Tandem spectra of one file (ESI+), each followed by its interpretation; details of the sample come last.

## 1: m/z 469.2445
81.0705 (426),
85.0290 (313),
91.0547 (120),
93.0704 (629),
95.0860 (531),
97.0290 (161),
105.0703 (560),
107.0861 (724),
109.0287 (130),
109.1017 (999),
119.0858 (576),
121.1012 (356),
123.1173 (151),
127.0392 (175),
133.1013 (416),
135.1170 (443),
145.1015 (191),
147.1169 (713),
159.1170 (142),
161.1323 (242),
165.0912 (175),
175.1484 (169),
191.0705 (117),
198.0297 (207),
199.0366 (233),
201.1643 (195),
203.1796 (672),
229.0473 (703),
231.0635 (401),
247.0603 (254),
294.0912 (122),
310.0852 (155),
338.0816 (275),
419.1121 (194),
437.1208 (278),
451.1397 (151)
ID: By mass alone: 159.1170 C12H15+, 147.1169 C11H15+, 145.1015 C11H13+, 135.1170 C10H15+, 133.1013 C10H13+, 127.0392 C6H7O3+, 123.1173 C9H15+, 121.1012 C9H13+, 119.0858 C9H11+, 109.1017 C8H13+, 109.0287 C6H5O2+, 107.0861 C8H11+, 105.0703 C8H9+, 97.0290 C5H5O2+, 95.0860 C7H11+, 93.0704 C7H9+, 91.0547 C7H7+, 85.0290 C4H5O2+, 81.0705 C6H9+. Eluted at 256 s.

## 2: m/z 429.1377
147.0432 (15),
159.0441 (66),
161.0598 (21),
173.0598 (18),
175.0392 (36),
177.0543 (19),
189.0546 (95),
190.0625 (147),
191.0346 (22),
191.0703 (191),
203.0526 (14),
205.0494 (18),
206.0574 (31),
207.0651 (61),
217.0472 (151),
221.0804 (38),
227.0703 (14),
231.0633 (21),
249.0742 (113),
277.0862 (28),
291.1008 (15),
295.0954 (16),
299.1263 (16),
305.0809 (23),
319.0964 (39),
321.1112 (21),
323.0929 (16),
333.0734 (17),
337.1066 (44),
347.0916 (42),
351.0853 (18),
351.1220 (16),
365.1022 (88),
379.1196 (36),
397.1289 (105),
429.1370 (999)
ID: Tentative composition C17H26NaO11+. Eluted at 255 s.
Structure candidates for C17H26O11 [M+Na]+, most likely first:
- Ipolamiide, COC(=O)C1=COC(OC2OC(CO)C(O)C(O)C2O)C2C(C)(O)CCC12O 0.38
- Shanzhiside methyl ester, COC(=O)C1=COC(OC2OC(CO)C(O)C(O)C2O)C2C1C(O)CC2(C)O 0.03
- something else 0.59
Peak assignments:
- 429.1370 C17H26NaO11+ precursor
- 249.0742 C11H14NaO5+
- 231.0633 C11H12NaO4+
- 227.0703 C14H11O3+
- 221.0804 C12H13O4+
- 217.0472 C10H10NaO4+
- 207.0651 C11H11O4+
- 206.0574 C11H10O4+•
- 205.0494 C11H9O4+
- 203.0526 C6H12NaO6+
- 191.0703 C11H11O3+
- 191.0346 C10H7O4+
- 190.0625 C11H10O3+•
- 189.0546 C11H9O3+
- 177.0543 C10H9O3+
- 175.0392 C10H7O3+
- 173.0598 C11H9O2+
- 161.0598 C10H9O2+
- 159.0441 C10H7O2+

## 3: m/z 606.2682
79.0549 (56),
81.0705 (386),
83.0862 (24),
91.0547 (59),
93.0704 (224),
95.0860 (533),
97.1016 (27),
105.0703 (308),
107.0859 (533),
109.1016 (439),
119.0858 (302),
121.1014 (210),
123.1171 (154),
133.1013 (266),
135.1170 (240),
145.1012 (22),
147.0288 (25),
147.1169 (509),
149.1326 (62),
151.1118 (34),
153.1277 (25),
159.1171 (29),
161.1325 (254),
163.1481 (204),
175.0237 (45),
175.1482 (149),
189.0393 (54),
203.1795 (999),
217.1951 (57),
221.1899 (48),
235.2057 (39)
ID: By mass alone: 163.1481 C12H19+, 161.1325 C12H17+, 149.1326 C11H17+, 147.1169 C11H15+, 135.1170 C10H15+, 133.1013 C10H13+, 123.1171 C9H15+, 121.1014 C9H13+, 119.0858 C9H11+, 109.1016 C8H13+, 107.0859 C8H11+, 105.0703 C8H9+, 95.0860 C7H11+, 93.0704 C7H9+, 91.0547 C7H7+, 81.0705 C6H9+, 79.0549 C6H7+. Eluted at 256 s.

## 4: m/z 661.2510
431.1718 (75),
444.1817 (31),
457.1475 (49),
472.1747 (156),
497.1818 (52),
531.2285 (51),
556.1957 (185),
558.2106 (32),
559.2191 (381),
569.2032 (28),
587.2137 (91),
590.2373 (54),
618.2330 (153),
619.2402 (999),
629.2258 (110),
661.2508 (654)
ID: Tentative formulas, best first: C34H37N4O10+, score 0.13. Precursor loses CH4O to 629.2258. Eluted at 254 s.

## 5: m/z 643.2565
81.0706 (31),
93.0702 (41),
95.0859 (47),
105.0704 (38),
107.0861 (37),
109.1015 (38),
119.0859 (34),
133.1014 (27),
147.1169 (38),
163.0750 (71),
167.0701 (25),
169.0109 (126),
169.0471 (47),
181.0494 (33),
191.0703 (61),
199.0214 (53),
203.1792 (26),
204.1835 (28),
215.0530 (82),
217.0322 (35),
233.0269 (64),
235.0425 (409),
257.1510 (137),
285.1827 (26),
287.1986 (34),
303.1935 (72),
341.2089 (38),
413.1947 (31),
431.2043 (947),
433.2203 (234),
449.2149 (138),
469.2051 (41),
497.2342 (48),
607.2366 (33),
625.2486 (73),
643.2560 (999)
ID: Tentative composition C28H44NaO15+. Another ion of the same compound would help confirm this. Eluted at 257 s.
Peak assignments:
- 643.2560 C28H44NaO15+ precursor
- 625.2486 C28H42NaO14+ (H2O lost)
- 469.2051 C21H34NaO10+
- 449.2149 C22H34NaO8+
- 433.2203 C22H34NaO7+
- 431.2043 C22H32NaO7+
- 341.2089 C20H30NaO3+
- 303.1935 C17H28NaO3+
- 257.1510 C15H22NaO2+
- 235.0425 C6H12NaO8+
- 233.0269 C6H10NaO8+
- 215.0530 C7H12NaO6+
- 199.0214 C6H8NaO6+
- 191.0703 C11H11O3+
- 169.0471 C6H10NaO4+
- 169.0109 C5H6NaO5+
- 163.0750 C10H11O2+
- 109.1015 C8H13+
- 95.0859 C7H11+
- 93.0702 C7H9+

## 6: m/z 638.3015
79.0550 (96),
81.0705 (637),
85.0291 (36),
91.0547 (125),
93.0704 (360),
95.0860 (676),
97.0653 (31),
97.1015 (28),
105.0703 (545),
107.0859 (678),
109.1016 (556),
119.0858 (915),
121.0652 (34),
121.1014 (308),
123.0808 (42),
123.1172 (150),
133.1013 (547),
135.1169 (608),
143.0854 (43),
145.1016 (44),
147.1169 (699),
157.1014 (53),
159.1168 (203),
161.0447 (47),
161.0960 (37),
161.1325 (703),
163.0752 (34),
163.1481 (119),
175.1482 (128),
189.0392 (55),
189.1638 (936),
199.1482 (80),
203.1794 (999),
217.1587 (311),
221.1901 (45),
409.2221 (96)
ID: Likely formula C28H44O15 ([M+NH4]+, ion C28H48NO15+). Eluted at 255 s.
Peak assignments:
- 409.2221 C22H33O7+
- 221.1901 C15H25O+
- 217.1587 C15H21O+
- 203.1794 C15H23+
- 199.1482 C15H19+
- 189.1638 C14H21+
- 189.0392 C7H9O6+
- 175.1482 C13H19+
- 163.1481 C12H19+
- 161.1325 C12H17+
- 161.0447 C6H9O5+
- 159.1168 C12H15+
- 157.1014 C12H13+
- 147.1169 C11H15+
- 145.1016 C11H13+
- 143.0854 C11H11+
- 135.1169 C10H15+
- 133.1013 C10H13+
- 123.1172 C9H15+
- 123.0808 C8H11O+
- 121.1014 C9H13+
- 119.0858 C9H11+
- 109.1016 C8H13+
- 107.0859 C8H11+
- 105.0703 C8H9+
- 95.0860 C7H11+
- 93.0704 C7H9+
- 91.0547 C7H7+
- 81.0705 C6H9+
- 79.0550 C6H7+

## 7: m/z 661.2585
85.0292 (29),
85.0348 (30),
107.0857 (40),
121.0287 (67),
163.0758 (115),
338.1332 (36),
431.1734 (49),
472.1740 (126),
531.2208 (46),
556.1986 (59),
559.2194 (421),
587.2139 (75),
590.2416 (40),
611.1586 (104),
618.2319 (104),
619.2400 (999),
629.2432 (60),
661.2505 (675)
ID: Tentative formulas, best first: C31H46N2NaO8S2+, score 0.24. Eluted at 257 s.

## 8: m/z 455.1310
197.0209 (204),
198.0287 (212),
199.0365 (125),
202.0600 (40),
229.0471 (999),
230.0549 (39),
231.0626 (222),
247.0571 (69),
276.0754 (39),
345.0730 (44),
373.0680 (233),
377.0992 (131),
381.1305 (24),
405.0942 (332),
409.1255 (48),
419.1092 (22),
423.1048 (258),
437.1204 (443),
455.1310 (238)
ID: Tentative composition C22H24NaO9+. Eluted at 252 s.
Peak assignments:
- 455.1310 C22H24NaO9+ precursor
- 437.1204 C22H22NaO8+ (H2O lost)
- 423.1048 C21H20NaO8+ (CH4O lost)
- 409.1255 C21H22NaO7+ (CH2O2 lost)
- 377.0992 C20H18NaO6+ (C2H6O3 lost)
- 231.0626 C11H12NaO4+
- 229.0471 C11H10NaO4+
- 199.0365 C10H8NaO3+
- 198.0287 C10H7NaO3+•
- 197.0209 C10H6NaO3+

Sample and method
Organism: Stachytarpheta cayennensis
Mass spectrometer: Q Exactive
Run details: method: C18 reverse phase, positive mode, Q Exactive; extract: methanol-water (4:1); latitude and longitude as deposited: 21.64 N, 158.06 W; material: plant
Data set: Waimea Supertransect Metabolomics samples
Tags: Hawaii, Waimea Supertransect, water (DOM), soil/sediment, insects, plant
